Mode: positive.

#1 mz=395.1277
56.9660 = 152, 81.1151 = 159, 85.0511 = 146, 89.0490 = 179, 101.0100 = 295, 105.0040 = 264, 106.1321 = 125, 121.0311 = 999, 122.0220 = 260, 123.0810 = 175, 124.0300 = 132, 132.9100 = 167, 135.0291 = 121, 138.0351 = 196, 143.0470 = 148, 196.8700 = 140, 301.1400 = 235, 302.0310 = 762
Ion formula C26H19O4+; adduct and structure open. This scan alone may not settle the call. Much of the strong signal is not assigned to this ion. tR 12.4 min.

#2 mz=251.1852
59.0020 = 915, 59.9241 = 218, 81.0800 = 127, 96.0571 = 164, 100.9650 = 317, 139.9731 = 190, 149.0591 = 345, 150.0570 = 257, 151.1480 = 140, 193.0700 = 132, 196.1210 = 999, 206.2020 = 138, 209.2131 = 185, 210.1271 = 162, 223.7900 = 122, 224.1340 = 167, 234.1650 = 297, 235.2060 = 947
Not annotated. tR 12.4 min.

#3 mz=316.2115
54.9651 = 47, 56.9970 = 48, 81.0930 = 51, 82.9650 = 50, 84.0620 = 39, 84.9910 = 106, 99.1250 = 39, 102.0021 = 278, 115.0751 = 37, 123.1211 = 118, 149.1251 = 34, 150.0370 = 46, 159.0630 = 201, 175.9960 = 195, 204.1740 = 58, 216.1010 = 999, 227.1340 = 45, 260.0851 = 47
Ion formula C16H30NO5+; adduct and structure open. This scan alone may not settle the call. tR 12.4 min.

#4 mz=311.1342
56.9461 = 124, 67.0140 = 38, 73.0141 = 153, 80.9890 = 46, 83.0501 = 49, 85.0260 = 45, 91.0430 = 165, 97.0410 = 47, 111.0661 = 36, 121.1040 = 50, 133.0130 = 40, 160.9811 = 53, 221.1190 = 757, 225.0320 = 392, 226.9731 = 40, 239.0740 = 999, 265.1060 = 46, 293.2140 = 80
Likely siloxane background ion. This scan alone may not settle the call. Confidence 0.93. tR 12.4 min.

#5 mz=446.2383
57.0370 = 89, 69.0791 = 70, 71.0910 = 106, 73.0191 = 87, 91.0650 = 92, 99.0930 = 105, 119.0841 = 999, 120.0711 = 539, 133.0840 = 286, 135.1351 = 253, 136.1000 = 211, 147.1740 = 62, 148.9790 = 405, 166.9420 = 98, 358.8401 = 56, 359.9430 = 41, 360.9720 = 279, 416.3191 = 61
Tentative composition C21H36NO9+. This scan alone may not settle the call. Much of the strong signal is not assigned to this ion. tR 12.4 min.

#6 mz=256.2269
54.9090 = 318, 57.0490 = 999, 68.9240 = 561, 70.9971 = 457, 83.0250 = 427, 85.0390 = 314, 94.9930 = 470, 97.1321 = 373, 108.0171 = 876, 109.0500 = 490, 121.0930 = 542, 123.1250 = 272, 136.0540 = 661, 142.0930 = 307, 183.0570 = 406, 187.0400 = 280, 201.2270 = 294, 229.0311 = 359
Tentative composition C15H30NO2+. Much of the strong signal is not assigned to this ion. tR 12.4 min.

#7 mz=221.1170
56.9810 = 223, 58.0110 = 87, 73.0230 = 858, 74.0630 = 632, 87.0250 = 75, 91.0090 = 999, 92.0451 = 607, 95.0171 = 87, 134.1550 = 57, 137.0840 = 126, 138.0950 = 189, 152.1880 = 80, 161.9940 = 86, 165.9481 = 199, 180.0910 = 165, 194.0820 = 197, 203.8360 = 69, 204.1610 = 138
Ion formula C13H17O3+; adduct and structure open. This scan alone may not settle the call. Much of the strong signal is not assigned to this ion. tR 12.4 min.

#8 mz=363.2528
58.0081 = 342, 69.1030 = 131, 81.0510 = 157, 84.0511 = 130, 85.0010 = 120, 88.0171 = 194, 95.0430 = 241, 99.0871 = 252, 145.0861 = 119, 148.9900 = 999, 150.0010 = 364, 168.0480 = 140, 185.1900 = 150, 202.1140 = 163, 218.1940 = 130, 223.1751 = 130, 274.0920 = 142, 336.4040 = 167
Tentative composition C22H35O4+. This scan alone may not settle the call. Much of the strong signal is not assigned to this ion. tR 12.4 min.

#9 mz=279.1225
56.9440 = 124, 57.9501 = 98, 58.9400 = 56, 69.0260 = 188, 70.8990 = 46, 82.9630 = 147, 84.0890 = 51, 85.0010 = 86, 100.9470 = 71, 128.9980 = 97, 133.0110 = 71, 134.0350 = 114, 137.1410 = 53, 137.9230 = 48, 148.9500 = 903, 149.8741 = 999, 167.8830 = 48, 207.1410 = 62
Ion formula C15H19O5+; adduct and structure open. This scan alone may not settle the call. Much of the strong signal is not assigned to this ion. tR 12.4 min.

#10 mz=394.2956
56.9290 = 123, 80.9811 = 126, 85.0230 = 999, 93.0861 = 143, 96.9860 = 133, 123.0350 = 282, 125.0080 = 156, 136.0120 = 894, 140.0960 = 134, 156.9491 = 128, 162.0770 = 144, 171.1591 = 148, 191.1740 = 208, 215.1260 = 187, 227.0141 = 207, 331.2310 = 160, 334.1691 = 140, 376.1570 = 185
Tentative composition C23H40NO4+. This scan alone may not settle the call. tR 12.4 min.

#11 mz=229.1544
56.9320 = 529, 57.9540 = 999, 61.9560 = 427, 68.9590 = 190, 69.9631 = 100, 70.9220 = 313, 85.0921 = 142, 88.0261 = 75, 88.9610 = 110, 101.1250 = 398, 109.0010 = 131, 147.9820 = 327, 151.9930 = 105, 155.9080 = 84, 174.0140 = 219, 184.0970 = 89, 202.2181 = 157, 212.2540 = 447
Tentative composition C11H21N2O3+. This scan alone may not settle the call. Much of the strong signal is not assigned to this ion. tR 12.4 min.

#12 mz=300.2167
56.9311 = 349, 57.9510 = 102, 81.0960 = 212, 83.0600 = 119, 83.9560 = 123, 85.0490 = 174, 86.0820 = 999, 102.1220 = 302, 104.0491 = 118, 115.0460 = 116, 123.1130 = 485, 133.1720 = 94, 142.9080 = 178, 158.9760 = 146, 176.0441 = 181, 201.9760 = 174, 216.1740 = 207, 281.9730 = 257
Tentative composition C16H30NO4+. tR 12.4 min.

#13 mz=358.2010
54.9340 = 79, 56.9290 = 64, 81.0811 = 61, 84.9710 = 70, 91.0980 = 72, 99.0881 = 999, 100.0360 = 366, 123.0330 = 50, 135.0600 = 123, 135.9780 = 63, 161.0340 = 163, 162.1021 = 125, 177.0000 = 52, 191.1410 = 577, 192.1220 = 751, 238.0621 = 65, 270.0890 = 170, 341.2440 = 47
Ion formula C21H28NO4+; adduct and structure open. This scan alone may not settle the call. tR 12.4 min.

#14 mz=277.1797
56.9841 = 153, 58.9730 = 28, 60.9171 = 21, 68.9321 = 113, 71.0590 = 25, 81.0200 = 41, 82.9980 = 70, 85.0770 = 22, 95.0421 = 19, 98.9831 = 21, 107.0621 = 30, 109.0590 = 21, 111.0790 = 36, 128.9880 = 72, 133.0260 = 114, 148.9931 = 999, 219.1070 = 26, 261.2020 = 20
Tentative composition C17H25O3+. This ion alone may not settle the call. Much of the strong signal is not assigned to this ion. tR 12.4 min.

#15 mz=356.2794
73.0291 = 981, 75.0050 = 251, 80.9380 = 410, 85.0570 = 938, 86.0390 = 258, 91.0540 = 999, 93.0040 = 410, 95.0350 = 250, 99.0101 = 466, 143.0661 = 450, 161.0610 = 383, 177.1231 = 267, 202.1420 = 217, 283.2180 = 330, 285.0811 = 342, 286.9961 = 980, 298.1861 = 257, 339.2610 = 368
Tentative composition C20H38NO4+. Much of the strong signal is not assigned to this ion. tR 12.4 min.

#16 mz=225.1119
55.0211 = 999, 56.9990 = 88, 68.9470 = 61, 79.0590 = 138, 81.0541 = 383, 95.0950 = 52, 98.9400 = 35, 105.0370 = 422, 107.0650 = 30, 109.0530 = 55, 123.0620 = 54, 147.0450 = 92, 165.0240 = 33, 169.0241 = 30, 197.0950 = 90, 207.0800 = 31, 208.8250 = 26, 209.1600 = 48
Ion formula C12H17O4+; adduct and structure open. This scan alone may not settle the call. tR 12.4 min.

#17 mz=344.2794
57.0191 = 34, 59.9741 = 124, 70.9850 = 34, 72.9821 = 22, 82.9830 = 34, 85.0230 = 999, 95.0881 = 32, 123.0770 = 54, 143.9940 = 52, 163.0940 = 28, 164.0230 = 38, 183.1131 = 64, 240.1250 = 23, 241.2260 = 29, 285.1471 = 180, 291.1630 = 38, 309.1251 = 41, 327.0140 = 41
Tentative composition C19H38NO4+. Much of the strong signal is not assigned to this ion. tR 12.4 min.

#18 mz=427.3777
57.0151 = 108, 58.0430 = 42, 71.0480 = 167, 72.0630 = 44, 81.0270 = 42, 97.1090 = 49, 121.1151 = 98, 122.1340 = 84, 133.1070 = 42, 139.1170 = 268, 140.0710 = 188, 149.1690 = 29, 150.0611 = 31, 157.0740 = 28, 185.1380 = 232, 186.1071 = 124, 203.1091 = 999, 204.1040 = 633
Ion formula C26H51O4+; adduct and structure open. This scan alone may not settle the call. Much of the strong signal is not assigned to this ion. tR 12.4 min.

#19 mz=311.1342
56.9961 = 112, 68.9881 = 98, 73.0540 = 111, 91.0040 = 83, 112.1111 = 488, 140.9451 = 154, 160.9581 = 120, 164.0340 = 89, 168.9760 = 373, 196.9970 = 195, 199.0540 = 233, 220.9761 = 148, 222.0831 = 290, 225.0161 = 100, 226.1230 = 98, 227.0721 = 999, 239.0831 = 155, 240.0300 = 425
Likely siloxane background ion. This scan alone may not settle the call. Confidence 0.93. tR 12.4 min.

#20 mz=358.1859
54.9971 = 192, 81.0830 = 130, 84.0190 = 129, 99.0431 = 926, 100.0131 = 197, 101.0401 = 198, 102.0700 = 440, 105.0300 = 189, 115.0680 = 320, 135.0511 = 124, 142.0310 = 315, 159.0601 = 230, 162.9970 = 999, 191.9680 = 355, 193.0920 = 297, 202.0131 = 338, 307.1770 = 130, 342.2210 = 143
Tentative composition C17H28NO7+. Much of the strong signal is not assigned to this ion. tR 12.4 min.

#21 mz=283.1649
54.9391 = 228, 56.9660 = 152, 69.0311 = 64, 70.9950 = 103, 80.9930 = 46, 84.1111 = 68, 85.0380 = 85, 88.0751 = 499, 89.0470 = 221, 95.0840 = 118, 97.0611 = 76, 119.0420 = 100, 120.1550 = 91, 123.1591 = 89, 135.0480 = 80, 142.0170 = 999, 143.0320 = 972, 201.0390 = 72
Tentative composition C14H23N2O4+. This scan alone may not settle the call. tR 12.4 min.

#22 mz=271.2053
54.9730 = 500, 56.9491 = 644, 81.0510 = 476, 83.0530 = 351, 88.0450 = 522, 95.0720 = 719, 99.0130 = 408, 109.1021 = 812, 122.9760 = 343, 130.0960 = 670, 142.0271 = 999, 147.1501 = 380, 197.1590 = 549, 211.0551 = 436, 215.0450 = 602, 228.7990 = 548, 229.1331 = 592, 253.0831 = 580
Tentative composition C19H27O+. This ion alone may not settle the call. Much of the strong signal is not assigned to this ion. tR 12.4 min.

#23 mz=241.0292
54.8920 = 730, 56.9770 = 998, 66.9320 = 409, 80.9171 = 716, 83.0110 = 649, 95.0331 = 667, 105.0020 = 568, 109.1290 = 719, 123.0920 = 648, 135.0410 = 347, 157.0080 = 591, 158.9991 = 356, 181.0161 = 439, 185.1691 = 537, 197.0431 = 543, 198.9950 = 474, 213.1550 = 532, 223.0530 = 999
Tentative composition C12H10NaO2S+. This ion alone may not settle the call. tR 12.4 min.

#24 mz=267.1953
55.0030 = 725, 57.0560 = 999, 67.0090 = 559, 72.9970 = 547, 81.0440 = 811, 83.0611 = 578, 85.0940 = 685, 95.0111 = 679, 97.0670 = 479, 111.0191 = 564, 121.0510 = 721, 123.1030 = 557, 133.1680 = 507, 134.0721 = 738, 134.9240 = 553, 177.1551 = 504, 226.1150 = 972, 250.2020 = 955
No annotation. tR 12.4 min.

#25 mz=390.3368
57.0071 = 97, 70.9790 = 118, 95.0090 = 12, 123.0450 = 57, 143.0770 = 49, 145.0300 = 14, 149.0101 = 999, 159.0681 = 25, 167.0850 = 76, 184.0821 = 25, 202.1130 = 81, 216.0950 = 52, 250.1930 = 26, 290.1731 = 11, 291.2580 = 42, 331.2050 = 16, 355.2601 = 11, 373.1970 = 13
Ion formula C25H44NO2+; adduct and structure open. This scan alone may not settle the call. Much of the strong signal is not assigned to this ion. tR 12.4 min.

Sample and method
Source: Homo sapiens
Acquired on: Orbitrap Eclipse
Preparation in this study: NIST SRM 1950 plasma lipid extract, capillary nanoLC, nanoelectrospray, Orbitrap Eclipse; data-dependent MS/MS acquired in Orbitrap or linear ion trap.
Method: MS/MS in quadrupole linear ion trap
Material: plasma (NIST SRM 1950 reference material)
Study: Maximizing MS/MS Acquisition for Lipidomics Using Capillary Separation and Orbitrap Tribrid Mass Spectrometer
